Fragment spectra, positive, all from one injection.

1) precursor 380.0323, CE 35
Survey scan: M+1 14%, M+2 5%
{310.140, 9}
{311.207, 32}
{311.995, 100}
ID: Likely inorganic or metal-containing ion. This scan alone may not settle the call. Elutes at 2290 s.

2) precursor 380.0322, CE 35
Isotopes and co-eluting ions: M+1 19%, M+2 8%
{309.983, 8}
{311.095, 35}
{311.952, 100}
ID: Likely inorganic or metal-containing ion. This scan alone may not settle the call. Elutes at 2291 s.

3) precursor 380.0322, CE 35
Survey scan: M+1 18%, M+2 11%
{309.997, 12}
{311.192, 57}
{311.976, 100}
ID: Likely inorganic or metal-containing ion. This scan alone may not settle the call. Elutes at 2293 s.

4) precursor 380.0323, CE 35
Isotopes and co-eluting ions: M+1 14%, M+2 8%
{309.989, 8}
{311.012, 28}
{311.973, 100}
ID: Likely inorganic or metal-containing ion. This scan alone may not settle the call. Elutes at 2295 s.

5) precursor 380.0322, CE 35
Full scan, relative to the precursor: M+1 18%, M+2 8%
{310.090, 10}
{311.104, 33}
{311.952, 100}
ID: Likely inorganic or metal-containing ion. This scan alone may not settle the call. Elutes at 2297 s.

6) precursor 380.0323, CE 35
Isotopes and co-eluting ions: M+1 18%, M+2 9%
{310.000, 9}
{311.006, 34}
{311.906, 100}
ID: Likely inorganic or metal-containing ion. This scan alone may not settle the call. Elutes at 2299 s.

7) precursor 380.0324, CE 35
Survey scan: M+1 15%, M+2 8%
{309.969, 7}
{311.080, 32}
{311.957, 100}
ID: Likely inorganic or metal-containing ion. This scan alone may not settle the call. Elutes at 2300 s.

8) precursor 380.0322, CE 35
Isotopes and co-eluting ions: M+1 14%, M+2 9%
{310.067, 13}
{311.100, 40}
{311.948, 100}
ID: Likely inorganic or metal-containing ion. This scan alone may not settle the call. Elutes at 2302 s.

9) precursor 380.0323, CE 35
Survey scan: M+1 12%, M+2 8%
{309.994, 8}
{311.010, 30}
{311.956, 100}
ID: Likely inorganic or metal-containing ion. This scan alone may not settle the call. Elutes at 2304 s.

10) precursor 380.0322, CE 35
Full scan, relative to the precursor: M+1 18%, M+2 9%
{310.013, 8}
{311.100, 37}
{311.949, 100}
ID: Likely inorganic or metal-containing ion. This scan alone may not settle the call. Elutes at 2306 s.

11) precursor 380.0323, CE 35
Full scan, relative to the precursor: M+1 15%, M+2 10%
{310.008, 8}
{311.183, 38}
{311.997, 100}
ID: Likely inorganic or metal-containing ion. This scan alone may not settle the call. Elutes at 2308 s.

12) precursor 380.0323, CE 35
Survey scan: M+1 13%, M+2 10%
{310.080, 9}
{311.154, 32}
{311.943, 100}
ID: Likely inorganic or metal-containing ion. This scan alone may not settle the call. Elutes at 2310 s.

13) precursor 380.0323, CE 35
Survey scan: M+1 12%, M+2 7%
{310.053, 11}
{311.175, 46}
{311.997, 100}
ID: Likely inorganic or metal-containing ion. This scan alone may not settle the call. Elutes at 2312 s.

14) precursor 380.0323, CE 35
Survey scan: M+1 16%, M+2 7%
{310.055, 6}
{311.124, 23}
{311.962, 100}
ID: Likely inorganic or metal-containing ion. This scan alone may not settle the call. Elutes at 2314 s.

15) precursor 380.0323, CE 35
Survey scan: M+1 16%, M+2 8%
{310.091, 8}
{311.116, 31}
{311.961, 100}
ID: Likely inorganic or metal-containing ion. This scan alone may not settle the call. Elutes at 2316 s.

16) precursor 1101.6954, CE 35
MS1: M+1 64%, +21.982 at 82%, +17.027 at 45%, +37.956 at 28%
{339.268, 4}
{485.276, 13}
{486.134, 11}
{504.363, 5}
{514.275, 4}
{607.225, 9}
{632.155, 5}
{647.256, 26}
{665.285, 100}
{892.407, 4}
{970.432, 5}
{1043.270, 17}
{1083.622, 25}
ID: Tentatively Aureobasidin A, CCC(C)C1NC(=O)C2CCCN2C(=O)C(Cc2ccccc2)N(C)C(=O)C(Cc2ccccc2)NC(=O)C(C(C)C)N(C)C(=O)C(C(C)CC)OC(=O)C(C(C)(C)O)N(C)C(=O)C(CC(C)C)NC(=O)C(C(C)C)N(C)C1=O or a related isomer (C60H92N8O11, [M+H]+). Likely class: Peptidomimetics. This scan alone may not settle the call. Elutes at 2317 s.
Possible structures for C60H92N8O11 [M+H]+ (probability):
Aureobasidin A, CCC(C)C1NC(=O)C2CCCN2C(=O)C(Cc2ccccc2)N(C)C(=O)C(Cc2ccccc2)NC(=O)C(C(C)C)N(C)C(=O)C(C(C)CC)OC(=O)C(C(C)(C)O)N(C)C(=O)C(CC(C)C)NC(=O)C(C(C)C)N(C)C1=O (0.52)
CCC(C)C1OC(=O)C(C(C)(C)O)N(C)C(=O)C(CC(C)C)NC(=O)C(C(C)C)N(C)C(=O)C(CC(C)C)NC(=O)C2CCCN2C(=O)C(Cc2ccccc2)N(C)C(=O)C(Cc2ccccc2)NC(=O)C(C(C)C)N(C)C1=O (0.09)
CCC(C)C1NC(=O)C2CCCN2C(=O)C(Cc2ccccc2)N(C)C(=O)C(Cc2ccccc2)NC(=O)C(C(C)C)N(C)C(=O)C(C(C)CC)OC(=O)C(C(O)CC)N(C)C(=O)C(CC(C)C)NC(=O)C(C(C)C)N(C)C1=O (0.04)
CCC(C)C1N=C(O)C2CCCN2C(=O)C(C(O)c2ccccc2)N(C)C(=O)C(Cc2ccccc2)N=C(O)C(C(C)C)N(C)C(=O)C(C(C)CC)OC(=O)C(C(C)C)N(C)C(=O)C(CC(C)C)N=C(O)C(C(C)C)N(C)C1=O (0.04)
CCC(C)C1NC(=O)C2CCCN2C(=O)C(Cc2ccccc2)N(C)C(=O)C(Cc2ccccc2)NC(=O)C(C(C)C)N(C)C(=O)C(C(C)CC)OC(=O)C(C(C)CO)N(C)C(=O)C(CC(C)C)NC(=O)C(C(C)C)N(C)C1=O (0.03)
none of these (0.28)

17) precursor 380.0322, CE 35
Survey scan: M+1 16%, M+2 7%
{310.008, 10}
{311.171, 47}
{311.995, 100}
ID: Likely inorganic or metal-containing ion. This scan alone may not settle the call. Elutes at 2317 s.

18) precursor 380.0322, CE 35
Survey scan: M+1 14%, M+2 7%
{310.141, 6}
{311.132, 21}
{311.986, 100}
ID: Likely inorganic or metal-containing ion. This scan alone may not settle the call. Elutes at 2319 s.

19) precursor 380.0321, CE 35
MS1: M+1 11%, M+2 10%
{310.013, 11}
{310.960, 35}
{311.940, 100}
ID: Likely inorganic or metal-containing ion. Elutes at 2321 s.

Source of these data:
Organism listed for the study: Spinacia oleracea
Acquired on: LTQ-FT (Thermo Fisher Scientific)
Sample metadata: treatment: no film; cultivar: Wasesaradaakari; tissue: leaf
Accession: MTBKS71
